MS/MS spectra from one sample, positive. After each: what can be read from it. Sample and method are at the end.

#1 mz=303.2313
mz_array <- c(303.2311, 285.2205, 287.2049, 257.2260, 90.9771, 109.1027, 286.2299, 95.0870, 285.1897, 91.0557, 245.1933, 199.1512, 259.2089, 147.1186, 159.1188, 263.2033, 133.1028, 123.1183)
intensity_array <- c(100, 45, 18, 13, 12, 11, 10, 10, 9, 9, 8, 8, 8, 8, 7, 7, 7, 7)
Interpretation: Losses from the precursor: CH2O2 to 257.2260. Composition C20H31O2+; not identified further. Eluted at 322 s.

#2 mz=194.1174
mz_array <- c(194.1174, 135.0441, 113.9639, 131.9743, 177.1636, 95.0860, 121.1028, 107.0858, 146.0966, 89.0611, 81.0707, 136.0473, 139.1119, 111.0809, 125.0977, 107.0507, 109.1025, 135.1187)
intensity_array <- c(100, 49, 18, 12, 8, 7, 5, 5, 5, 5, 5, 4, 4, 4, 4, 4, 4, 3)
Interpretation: Losses from the precursor: C3H9N to 135.0441. C11H16NO2+; most likely C11H15NO2 as [M+H]+. No structure assigned. This scan alone may not settle the call. Eluted at 322 s.

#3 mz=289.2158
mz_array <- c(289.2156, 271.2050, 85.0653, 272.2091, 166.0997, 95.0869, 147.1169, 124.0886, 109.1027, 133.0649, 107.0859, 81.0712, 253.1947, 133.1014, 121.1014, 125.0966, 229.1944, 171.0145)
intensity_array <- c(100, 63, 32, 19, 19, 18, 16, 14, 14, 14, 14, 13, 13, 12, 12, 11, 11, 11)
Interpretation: Losses from the precursor: 2 H2O to 253.1947. Composition C19H29O2+; not identified further. This scan alone may not settle the call. Eluted at 323 s.

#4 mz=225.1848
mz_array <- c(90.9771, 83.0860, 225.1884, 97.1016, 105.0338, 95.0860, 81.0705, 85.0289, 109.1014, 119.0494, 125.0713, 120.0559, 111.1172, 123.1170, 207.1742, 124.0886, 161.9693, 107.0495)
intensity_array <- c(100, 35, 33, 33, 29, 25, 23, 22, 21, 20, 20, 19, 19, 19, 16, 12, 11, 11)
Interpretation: Losses from the precursor: H2O to 207.1742. Fragment formulas: 97.1016 C7H13+, 95.0860 C7H11+, 83.0860 C6H11+, 81.0705 C6H9+. Ion formula probably C14H25O2+. Eluted at 323 s.
Ranked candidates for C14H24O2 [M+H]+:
  0.06 CC#CC(=O)OCCCCCCCCCC (in silico)
  0.94 not listed

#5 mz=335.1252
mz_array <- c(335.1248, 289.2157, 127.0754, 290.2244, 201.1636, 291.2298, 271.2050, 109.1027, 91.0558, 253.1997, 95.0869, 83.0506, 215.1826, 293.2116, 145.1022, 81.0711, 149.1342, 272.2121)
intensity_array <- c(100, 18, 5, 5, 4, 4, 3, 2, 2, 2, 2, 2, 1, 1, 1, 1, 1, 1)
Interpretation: Composition C19H20NaO4+; not identified further. This ion alone may not settle the call. Eluted at 323 s.

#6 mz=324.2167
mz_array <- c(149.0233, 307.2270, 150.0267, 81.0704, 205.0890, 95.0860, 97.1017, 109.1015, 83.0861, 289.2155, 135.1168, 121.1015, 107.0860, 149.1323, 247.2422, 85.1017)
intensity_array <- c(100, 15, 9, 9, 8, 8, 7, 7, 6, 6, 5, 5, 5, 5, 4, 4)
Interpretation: Fragments: 149.0233 C8H5O3+, 109.1015 C8H13+, 97.1017 C7H13+, 95.0860 C7H11+, 83.0861 C6H11+, 81.0704 C6H9+. C18H30NO4+; most likely C18H26O4 as [M+NH4]+. No structure assigned. Eluted at 324 s.
Ranked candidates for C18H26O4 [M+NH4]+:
  0.11 1-O-butyl 2-O-hexyl benzene-1,2-dicarboxylate, CCCCCCOC(=O)c1ccccc1C(=O)OCCCC
  0.89 not listed

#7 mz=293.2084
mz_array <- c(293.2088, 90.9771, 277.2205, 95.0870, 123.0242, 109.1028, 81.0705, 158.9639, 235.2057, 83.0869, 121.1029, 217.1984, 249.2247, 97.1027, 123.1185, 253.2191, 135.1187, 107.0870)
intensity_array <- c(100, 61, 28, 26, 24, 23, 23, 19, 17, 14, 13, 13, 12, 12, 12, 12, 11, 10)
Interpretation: Ion formula probably C16H30NaO3+. This ion alone may not settle the call. Eluted at 324 s.

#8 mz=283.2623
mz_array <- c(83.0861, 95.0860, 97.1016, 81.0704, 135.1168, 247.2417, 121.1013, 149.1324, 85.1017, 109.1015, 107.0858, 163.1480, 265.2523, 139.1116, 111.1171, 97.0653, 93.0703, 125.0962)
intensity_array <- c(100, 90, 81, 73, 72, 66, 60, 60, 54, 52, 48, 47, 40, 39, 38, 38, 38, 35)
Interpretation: Losses from the precursor: H2O to 265.2523, 2 H2O to 247.2417. Fragment formulas: 95.0860 C7H11+, 83.0861 C6H11+. C18H35O2+; most likely C18H34O2 as [M+H]+. No structure assigned. Eluted at 324 s.

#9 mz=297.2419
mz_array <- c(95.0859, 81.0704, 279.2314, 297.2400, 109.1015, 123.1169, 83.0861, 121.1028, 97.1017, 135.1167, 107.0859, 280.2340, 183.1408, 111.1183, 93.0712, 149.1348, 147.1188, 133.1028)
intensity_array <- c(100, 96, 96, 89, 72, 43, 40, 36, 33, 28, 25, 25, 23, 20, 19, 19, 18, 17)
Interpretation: Losses from the precursor: H2O to 279.2314. Low-mass fragments fit 123.1169 C9H15+, 109.1015 C8H13+, 95.0859 C7H11+, 83.0861 C6H11+, 81.0704 C6H9+. Eluted at 325 s.

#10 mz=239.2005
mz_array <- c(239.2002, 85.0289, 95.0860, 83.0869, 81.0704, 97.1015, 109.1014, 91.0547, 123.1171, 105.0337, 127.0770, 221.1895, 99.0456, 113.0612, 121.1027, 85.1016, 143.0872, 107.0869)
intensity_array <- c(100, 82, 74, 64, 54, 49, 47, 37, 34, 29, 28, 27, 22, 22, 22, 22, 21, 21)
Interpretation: Main product ions: 95.0860 C7H11+, 85.0289 C4H5O2+. Composition C15H27O2+; not identified further. Eluted at 326 s.

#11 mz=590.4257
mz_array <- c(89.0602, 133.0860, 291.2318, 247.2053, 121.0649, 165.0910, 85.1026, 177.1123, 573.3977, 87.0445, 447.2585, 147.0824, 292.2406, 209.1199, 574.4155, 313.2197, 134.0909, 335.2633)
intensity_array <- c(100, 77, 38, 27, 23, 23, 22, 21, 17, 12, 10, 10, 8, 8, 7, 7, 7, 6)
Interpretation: Fragment formulas: 291.2318 C19H31O2+, 165.0910 C10H13O2+, 121.0649 C8H9O+. Tentatively CCCCCCCCCc1ccc(OCCOCCOCCOCCOCCOCCOCCOCCO)cc1 or a related isomer (C31H56O9, [M+NH4]+). Eluted at 326 s.
Ranked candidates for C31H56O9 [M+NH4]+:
  0.30 CCCCCCCCCc1ccc(OCCOCCOCCOCCOCCOCCOCCOCCO)cc1
  0.20 CCCCCCC(C)(C)c1ccc(OCCOCCOCCOCCOCCOCCOCCOCCO)cc1
  0.50 not listed

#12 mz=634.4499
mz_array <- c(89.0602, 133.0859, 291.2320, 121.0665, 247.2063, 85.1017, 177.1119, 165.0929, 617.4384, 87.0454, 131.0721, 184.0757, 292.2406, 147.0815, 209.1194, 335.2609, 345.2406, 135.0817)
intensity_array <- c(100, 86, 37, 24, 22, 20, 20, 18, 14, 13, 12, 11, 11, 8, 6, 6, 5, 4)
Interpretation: Main product ions: 291.2320 C19H31O2+, 133.0859 C6H13O3+, 89.0602 C4H9O2+. Tentatively Nonoxynol-9, CCCCCCCCCc1ccc(OCCOCCOCCOCCOCCOCCOCCOCCOCCO)cc1 (C33H60O10, [M+NH4]+). Eluted at 326 s.
Ranked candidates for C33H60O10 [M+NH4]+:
  0.61 Nonoxynol-9, CCCCCCCCCc1ccc(OCCOCCOCCOCCOCCOCCOCCOCCOCCO)cc1
  0.06 CCC(C)CCC(CC)c1ccc(OCCOCCOCCOCCOCCOCCOCCOCCOCCO)cc1
  0.05 CCC(C)CC(C)(CC)c1ccc(OCCOCCOCCOCCOCCOCCOCCOCCOCCO)cc1
  0.03 CCCCCCCCCc1ccccc1OCCOCCOCCOCCOCCOCCOCCOCCOCCO
  0.25 not listed

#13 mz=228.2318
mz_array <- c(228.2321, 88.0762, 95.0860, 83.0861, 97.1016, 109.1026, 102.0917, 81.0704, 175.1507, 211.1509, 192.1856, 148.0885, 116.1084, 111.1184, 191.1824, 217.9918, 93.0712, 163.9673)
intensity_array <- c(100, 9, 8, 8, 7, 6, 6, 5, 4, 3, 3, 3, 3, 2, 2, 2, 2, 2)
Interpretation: Fragment formulas: 102.0917 C5H12NO+, 97.1016 C7H13+, 95.0860 C7H11+, 88.0762 C4H10NO+, 83.0861 C6H11+, 81.0704 C6H9+. C14H30NO+; most likely C14H29NO as [M+H]+. No structure assigned. Eluted at 327 s.

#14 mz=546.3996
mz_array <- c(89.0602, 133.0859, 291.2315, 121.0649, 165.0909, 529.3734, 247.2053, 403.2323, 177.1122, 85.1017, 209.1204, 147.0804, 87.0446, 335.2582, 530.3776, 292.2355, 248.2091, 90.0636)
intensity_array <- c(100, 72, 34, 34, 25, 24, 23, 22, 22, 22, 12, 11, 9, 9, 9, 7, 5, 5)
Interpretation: Peaks explained: 165.0909 C10H13O2+, 121.0649 C8H9O+. Tentatively CCCCCCCCCc1ccc(OCCOCCOCCOCCOCCOCCOCCO)cc1 or a related isomer (C29H52O8, [M+NH4]+). Eluted at 327 s.
Ranked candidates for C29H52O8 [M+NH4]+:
  0.22 CCCCCCCCCc1ccc(OCCOCCOCCOCCOCCOCCOCCO)cc1
  0.18 CCCCCCC(C)(C)c1ccc(OCCOCCOCCOCCOCCOCCOCCO)cc1
  0.60 not listed

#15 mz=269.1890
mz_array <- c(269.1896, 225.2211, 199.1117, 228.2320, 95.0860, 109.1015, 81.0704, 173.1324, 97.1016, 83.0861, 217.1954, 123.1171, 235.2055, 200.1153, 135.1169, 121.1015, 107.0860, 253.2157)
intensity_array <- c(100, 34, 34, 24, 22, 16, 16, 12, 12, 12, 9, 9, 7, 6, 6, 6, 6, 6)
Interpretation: Ion formula probably C19H25O+. This scan alone may not settle the call. Eluted at 327 s.

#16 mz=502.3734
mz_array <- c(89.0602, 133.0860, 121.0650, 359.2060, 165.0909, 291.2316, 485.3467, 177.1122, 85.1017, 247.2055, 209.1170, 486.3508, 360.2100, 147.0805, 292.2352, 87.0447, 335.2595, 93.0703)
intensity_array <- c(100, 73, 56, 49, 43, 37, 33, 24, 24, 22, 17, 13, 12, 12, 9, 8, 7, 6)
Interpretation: Fragments: 247.2055 C17H27O+, 165.0909 C10H13O2+, 121.0650 C8H9O+, 85.1017 C6H13+. Tentatively CCCCCCCCCc1ccc(OCCOCCOCCOCCOCCOCCO)cc1 or a related isomer (C27H48O7, [M+NH4]+). Eluted at 328 s.
Ranked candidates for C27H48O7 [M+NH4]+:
  0.21 CCCCCCC(C)(C)c1ccc(OCCOCCOCCOCCOCCOCCO)cc1
  0.14 CCCCCCCCCc1ccc(OCCOCCOCCOCCOCCOCCO)cc1
  0.65 not listed

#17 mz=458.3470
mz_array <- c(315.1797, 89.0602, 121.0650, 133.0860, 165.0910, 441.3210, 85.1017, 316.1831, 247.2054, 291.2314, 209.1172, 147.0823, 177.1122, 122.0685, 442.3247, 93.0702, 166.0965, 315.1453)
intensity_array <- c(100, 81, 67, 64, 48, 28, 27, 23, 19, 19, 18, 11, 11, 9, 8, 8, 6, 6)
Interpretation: Peaks explained: 165.0910 C10H13O2+, 121.0650 C8H9O+. Composition C25H48NO6+; not identified further. Eluted at 328 s.

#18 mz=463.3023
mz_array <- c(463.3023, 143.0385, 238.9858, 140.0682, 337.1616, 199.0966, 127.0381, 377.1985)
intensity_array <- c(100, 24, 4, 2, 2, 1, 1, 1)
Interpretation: Composition C25H44NaO6+; not identified further. This ion alone may not settle the call. Eluted at 328 s.

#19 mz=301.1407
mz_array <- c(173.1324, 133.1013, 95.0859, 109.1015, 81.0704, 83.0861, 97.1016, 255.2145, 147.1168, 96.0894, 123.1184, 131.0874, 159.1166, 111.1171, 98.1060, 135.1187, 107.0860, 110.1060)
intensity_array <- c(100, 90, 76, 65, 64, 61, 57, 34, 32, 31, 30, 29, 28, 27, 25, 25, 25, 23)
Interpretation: Low-mass fragments fit 133.1013 C10H13+, 109.1015 C8H13+, 95.0859 C7H11+, 83.0861 C6H11+, 81.0704 C6H9+. Eluted at 328 s.

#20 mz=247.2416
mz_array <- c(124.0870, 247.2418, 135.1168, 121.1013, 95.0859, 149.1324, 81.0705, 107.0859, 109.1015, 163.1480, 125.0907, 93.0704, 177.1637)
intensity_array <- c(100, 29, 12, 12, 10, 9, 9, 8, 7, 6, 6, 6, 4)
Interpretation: Composition C18H31+; not identified further. Some main peaks are unassigned, so the spectrum may be mixed. Eluted at 329 s.

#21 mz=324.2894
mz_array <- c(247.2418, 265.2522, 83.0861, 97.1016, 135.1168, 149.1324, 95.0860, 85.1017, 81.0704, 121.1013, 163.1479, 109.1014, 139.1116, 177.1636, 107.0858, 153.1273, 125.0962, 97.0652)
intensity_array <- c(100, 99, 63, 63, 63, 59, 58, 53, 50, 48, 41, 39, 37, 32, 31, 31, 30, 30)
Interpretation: Fragments: 247.2418 C18H31+, 83.0861 C6H11+. Ion formula probably C20H38NO2+. Eluted at 330 s.

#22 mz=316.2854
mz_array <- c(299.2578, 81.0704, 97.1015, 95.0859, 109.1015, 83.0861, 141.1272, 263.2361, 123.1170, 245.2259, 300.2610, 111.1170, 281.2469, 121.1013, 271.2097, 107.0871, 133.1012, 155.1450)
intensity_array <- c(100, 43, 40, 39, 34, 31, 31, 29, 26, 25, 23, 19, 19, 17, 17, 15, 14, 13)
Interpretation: Assigned ions: 109.1015 C8H13+, 97.1015 C7H13+, 95.0859 C7H11+, 81.0704 C6H9+. C18H38NO3+; most likely C18H34O3 as [M+NH4]+. No structure assigned. Likely class: Fatty Acyls. Eluted at 331 s.
Ranked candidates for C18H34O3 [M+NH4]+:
  0.29 FA 18:1+1O, CCCCCCCCC1OC1CCCCCCCC(=O)O
  0.25 10-Oxooctadecanoic acid, CCCCCCCCC(=O)CCCCCCCCC(=O)O
  0.04 9-Oxooctadecanoic acid, CCCCCCCCCC(=O)CCCCCCCC(=O)O
  0.42 not listed

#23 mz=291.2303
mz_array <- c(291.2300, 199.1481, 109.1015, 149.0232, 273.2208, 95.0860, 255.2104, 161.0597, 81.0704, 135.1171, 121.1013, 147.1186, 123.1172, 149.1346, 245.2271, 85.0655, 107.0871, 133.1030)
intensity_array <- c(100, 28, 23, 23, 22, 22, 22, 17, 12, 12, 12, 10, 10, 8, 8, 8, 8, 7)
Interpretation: Losses from the precursor: H2O to 273.2208, 2 H2O to 255.2104. Low-mass fragments fit 135.1171 C10H15+, 121.1013 C9H13+, 109.1015 C8H13+, 95.0860 C7H11+, 81.0704 C6H9+. Eluted at 332 s.

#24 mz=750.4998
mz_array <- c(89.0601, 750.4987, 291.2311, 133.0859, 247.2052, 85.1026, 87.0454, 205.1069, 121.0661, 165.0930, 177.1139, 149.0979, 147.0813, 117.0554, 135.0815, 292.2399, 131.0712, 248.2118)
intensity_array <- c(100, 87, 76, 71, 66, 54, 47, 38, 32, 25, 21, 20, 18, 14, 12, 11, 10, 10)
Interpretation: Main product ions: 205.1069 C9H17O5+, 147.0813 C10H11O+, 135.0815 C9H11O+, 133.0859 C6H13O3+, 117.0554 C5H9O3+, 89.0601 C4H9O2+. Tentatively CCCCCCCCCc1ccc(OCCOCCOCCOCCOCCOCCOCCOCCOCCOCCOCCC(=O)O)cc1 or a related isomer (C38H68O13, [M+NH4]+). Eluted at 333 s.

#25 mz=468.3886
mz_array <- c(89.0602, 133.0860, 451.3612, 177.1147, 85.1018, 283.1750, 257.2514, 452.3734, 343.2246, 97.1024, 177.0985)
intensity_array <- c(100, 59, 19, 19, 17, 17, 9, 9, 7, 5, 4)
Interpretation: Main product ions: 97.1024 C7H13+, 85.1018 C6H13+. C24H54NO7+; most likely C24H50O7 as [M+NH4]+. No structure assigned. Likely class: Organooxygen compounds. Eluted at 334 s.
Ranked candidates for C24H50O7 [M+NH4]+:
  0.38 Hexaethylene glycol monododecyl ether, CCCCCCCCCCCCOCCOCCOCCOCCOCCOCCO
  0.05 CCCCCCCCCCC(C)OCCOCCOCCOCCOCCOCCO (in silico)
  0.57 not listed

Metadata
Acquired on: Orbitrap (Q-Exactive)
Study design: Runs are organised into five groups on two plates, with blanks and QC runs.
Run type: blank
